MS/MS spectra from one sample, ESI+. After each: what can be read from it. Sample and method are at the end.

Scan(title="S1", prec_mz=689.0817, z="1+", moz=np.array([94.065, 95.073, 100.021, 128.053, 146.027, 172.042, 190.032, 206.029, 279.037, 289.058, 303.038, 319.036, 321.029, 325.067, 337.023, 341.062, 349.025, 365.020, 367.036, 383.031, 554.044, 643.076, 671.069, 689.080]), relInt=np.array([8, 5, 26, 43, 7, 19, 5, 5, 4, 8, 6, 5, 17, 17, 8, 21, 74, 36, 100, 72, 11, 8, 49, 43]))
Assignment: Precursor loses H2O to 671.069. Fragments with one fitting formula: 94.065 C6H8N+. No confident formula. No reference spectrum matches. Retention 4.0 min.

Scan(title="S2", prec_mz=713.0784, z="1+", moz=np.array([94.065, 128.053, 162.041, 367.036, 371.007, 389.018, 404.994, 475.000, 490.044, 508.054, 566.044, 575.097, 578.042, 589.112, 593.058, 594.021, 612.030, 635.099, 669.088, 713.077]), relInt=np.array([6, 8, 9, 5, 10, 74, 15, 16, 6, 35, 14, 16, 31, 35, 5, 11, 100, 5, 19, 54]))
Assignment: Precursor loses CO2 to 669.088. Fragments with one fitting formula: 94.065 C6H8N+. No confident formula. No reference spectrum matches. Retention 4.1 min.

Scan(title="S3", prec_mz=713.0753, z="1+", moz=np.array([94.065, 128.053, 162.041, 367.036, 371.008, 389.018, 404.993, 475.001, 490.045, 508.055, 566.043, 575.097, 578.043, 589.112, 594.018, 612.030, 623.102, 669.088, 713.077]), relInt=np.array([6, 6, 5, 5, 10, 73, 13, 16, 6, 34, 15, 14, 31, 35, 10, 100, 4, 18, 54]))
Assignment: Precursor loses CO2 to 669.088. Fragments with one fitting formula: 94.065 C6H8N+. No confident formula. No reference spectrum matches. Retention 4.1 min.

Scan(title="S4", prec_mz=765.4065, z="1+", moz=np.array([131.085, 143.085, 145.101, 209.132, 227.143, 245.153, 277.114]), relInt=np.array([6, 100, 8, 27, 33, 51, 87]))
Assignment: Fragments with one fitting formula: 145.101 C11H13+, 143.085 C11H11+, 131.085 C10H11+. No confident formula. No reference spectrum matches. Retention 4.2 min.

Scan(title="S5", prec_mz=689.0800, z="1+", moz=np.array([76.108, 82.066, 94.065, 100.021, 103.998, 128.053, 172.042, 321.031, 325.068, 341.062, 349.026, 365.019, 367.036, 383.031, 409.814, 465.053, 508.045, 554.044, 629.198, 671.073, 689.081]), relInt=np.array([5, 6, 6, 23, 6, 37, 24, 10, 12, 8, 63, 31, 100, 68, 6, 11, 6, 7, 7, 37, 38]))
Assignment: Fragments with one fitting formula: 94.065 C6H8N+, 82.066 C5H8N+. No confident formula. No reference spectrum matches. Retention 4.3 min.

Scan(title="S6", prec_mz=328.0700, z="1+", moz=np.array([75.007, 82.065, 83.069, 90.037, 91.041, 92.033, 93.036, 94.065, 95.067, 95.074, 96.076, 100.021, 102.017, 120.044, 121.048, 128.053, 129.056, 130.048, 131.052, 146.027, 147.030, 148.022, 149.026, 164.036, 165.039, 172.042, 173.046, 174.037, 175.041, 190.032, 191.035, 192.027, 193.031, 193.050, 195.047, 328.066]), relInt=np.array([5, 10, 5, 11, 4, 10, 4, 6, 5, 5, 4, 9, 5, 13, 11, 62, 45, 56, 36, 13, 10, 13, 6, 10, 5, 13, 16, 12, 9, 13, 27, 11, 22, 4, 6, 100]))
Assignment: Fragments with one fitting formula: 94.065 C6H8N+, 82.065 C5H8N+. No confident formula. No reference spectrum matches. Retention 4.3 min.

Scan(title="S7", prec_mz=295.0560, z="1+", moz=np.array([88.021, 100.022, 114.037, 130.032, 142.032, 175.086, 176.020, 178.032, 190.032, 221.075, 249.069, 295.056]), relInt=np.array([7, 8, 16, 93, 57, 9, 48, 4, 13, 4, 8, 100]), ion=["C3H6NS+", "C4H6NS+", "C5H8NS+", "C5H8NOS+", "C6H8NOS+", "C10H11N2O+", "C6H10NOS2+", "C9H8NOS+", "C10H8NOS+", "C11H13N2OS+ (C2H2OS lost)", "C12H13N2O2S+ (CH2S lost)", "C13H15N2O2S2+ (precursor)"])
Assignment: Likely formula C13H14N2O2S2 ([M+H]+, ion C13H15N2O2S2+). Retention 4.4 min.
Chance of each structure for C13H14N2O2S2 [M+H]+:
CN1C(=O)CSC1C1CSC(c2ccccc2O)=N1 (in silico): 19%
other: 81%

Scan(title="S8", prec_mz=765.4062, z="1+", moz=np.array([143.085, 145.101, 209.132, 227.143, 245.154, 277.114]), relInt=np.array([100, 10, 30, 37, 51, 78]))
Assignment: Fragments with one fitting formula: 145.101 C11H13+, 143.085 C11H11+. No confident formula. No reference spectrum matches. Retention 4.4 min.

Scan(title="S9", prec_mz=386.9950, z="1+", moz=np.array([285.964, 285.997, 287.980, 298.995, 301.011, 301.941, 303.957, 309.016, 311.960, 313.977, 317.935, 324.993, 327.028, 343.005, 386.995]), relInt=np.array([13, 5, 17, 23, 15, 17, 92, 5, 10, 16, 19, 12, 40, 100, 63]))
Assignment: Precursor loses CO2 to 343.005. Tentative formulas, best first: C13H11N2O8S2+ (score 0.65, explains 83%). The first would be C13H10N2O8S2 as [M+H]+. Assuming C13H11N2O8S2+: main product ions: 343.005 C12H11N2O6S2+, 327.028 C12H11N2O7S+, 324.993 C12H9N2O5S2+, 313.977 C11H8NO6S2+, 303.957 C9H6NO7S2+, 301.011 C10H9N2O7S+, 298.995 C10H7N2O7S+, 287.980 C9H6NO8S+. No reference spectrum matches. Retention 4.4 min.

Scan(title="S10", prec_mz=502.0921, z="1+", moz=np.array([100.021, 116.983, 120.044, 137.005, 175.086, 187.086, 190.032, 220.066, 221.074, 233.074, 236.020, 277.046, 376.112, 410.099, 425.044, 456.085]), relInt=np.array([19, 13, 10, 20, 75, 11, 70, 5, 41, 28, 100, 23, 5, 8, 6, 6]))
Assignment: Tentative formulas, best first: C22H20N3O9S+ (score 0.10, explains 100%). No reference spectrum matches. Retention 4.4 min.

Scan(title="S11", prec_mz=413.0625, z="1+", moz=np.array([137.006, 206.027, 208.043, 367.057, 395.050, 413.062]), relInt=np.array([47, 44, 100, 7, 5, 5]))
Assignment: Probably not a sample metabolite as such: iron adduct ion, FeC12H23NO11+. Retention 4.4 min.

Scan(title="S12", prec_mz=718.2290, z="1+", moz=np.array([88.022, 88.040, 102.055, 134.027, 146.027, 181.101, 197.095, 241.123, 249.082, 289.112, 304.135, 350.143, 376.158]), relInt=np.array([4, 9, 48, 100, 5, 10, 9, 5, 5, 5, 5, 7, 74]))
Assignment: Fragments with one fitting formula: 102.055 C4H8NO2+, 88.040 C3H6NO2+. No confident formula. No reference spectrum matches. Retention 4.5 min.

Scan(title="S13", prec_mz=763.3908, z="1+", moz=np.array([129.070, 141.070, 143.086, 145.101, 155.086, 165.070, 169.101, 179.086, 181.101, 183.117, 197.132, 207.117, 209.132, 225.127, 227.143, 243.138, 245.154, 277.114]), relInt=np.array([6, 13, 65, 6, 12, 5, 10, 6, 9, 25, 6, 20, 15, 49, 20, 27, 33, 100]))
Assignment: Fragments with one fitting formula: 169.101 C13H13+, 155.086 C12H11+, 145.101 C11H13+, 143.086 C11H11+, 141.070 C11H9+, 129.070 C10H9+. No confident formula. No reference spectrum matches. Retention 4.5 min.

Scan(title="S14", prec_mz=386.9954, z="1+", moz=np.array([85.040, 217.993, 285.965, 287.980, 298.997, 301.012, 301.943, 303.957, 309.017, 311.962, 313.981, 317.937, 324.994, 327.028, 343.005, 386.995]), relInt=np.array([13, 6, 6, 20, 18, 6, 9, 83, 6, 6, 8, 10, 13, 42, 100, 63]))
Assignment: Precursor loses CO2 to 343.005. Tentative formulas, best first: C13H11N2O8S2+ (score 0.78, explains 91%). The first would be C13H10N2O8S2 as [M+H]+. Assuming C13H11N2O8S2+: peaks explained: 343.005 C12H11N2O6S2+, 327.028 C12H11N2O7S+, 324.994 C12H9N2O5S2+, 311.962 C11H6NO6S2+, 309.017 C12H9N2O6S+, 303.957 C9H6NO7S2+, 301.012 C10H9N2O7S+, 298.997 C10H7N2O7S+, 287.980 C9H6NO8S+, 85.040 C3H5N2O+. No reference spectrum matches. Retention 4.5 min.

Scan(title="S15", prec_mz=297.0742, z="1+", moz=np.array([87.026, 92.053, 102.037, 116.053, 118.032, 137.006, 144.048, 146.993, 175.087, 176.939, 178.032, 190.032, 203.083, 206.027, 208.043, 219.059, 221.075, 222.004, 232.928, 237.070, 249.069, 250.939, 279.062, 297.074]), relInt=np.array([14, 5, 64, 4, 18, 3, 77, 7, 45, 4, 57, 73, 3, 21, 18, 4, 36, 6, 20, 4, 4, 11, 67, 100]), ion=["C4H7S+", "C3H10NS+", "C4H8NS+", "C5H10NS+", "C4H8NOS+", "C7H5OS+", "C6H10NOS+", "C5H7OS2+", "C10H11N2O+", "", "C9H8NOS+", "C10H8NOS+", "", "C10H8NO2S+ (C3H9NS lost)", "C10H10NO2S+ (C3H7NS lost)", "C11H11N2OS+ (C2H6OS lost)", "C11H13N2OS+ (C2H4OS lost)", "C10H8NOS2+ (C3H9NO lost)", "", "", "C12H13N2O2S+ (CH4S lost)", "", "C13H15N2OS2+ (H2O lost)", "C13H17N2O2S2+ (precursor)"])
Assignment: Likely formula C13H16N2O2S2 ([M+H]+, ion C13H17N2O2S2+). This scan alone may not settle the call. Retention 4.5 min.

Scan(title="S16", prec_mz=295.0565, z="1+", moz=np.array([88.022, 100.022, 114.037, 130.032, 137.006, 142.032, 149.023, 175.087, 176.020, 178.032, 190.032, 219.058, 224.021, 249.068, 295.057]), relInt=np.array([4, 54, 10, 92, 5, 54, 34, 13, 48, 10, 35, 25, 4, 12, 100]), ion=["C3H6NS+", "C4H6NS+", "C5H8NS+", "C5H8NOS+", "C7H5OS+", "C6H8NOS+", "", "C10H11N2O+", "C6H10NOS2+", "C9H8NOS+", "C10H8NOS+", "C11H11N2OS+ (C2H4OS lost)", "C10H10NOS2+ (C3H5NO lost)", "C12H13N2O2S+ (CH2S lost)", "C13H15N2O2S2+ (precursor)"])
Assignment: Likely formula C13H14N2O2S2 ([M+H]+, ion C13H15N2O2S2+). Retention 4.5 min.
Chance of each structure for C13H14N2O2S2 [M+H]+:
CN1C(=O)CSC1C1CSC(c2ccccc2O)=N1 (in silico): 19%
other: 81%

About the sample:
Organism: Pseudomonas
MS platform: Q Exactive
Fraction: 5
Title: Fractions Pseudomonas
Keywords: Bioactivity guided fractionation
